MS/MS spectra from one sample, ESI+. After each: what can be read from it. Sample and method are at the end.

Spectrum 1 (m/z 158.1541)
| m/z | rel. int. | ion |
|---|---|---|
| 57.0701 | 3 | C4H9+ |
| 58.0652 | 4 | C3H8N+ |
| 60.0807 | 1 | C3H10N+ loss of C6H10O |
| 72.0442 | 2 | C3H6NO+ loss of C6H14 |
| 88.1121 | 1 | C5H14N+ loss of C4H6O |
| 90.9766 | 16 |  |
| 94.9429 | 1 |  |
| 95.0847 | 1 | C7H11+ loss of C2H9NO |
| 102.0913 | 17 | C5H12NO+ loss of C4H8 |
| 110.9402 | 1 |  |
| 112.9553 | 2 |  |
| 113.0186 | 2 |  |
| 114.0555 | 1 |  |
| 123.1161 | 2 | C9H15+ loss of H2O + NH3 |
| 127.0350 | 4 |  |
| 158.1537 | 100 | C9H20NO+ (precursor) |
Assignment: Tentative composition C9H20NO+. Estimated probability 0.67. Retention 957 s.

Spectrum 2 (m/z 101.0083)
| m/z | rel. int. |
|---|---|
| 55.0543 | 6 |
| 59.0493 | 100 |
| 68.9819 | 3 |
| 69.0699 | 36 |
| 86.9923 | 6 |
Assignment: No confident match or formula. Retention 957 s.

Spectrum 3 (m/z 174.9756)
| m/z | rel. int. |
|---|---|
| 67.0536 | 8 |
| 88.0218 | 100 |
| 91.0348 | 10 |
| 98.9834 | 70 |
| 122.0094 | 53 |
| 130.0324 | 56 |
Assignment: Likely inorganic or metal-containing ion. This scan alone may not settle the call. Estimated probability 0.78. Retention 958 s.

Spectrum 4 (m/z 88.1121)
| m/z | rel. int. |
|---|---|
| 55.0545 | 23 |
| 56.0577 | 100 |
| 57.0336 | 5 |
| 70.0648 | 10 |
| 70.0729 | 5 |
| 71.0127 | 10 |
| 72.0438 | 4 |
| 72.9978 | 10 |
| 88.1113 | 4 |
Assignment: Tentative composition C5H14N+. Retention 958 s.

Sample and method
Source: Mus musculus
Instrument: Q Exactive HF
Material: pancreatic islets
Dataset: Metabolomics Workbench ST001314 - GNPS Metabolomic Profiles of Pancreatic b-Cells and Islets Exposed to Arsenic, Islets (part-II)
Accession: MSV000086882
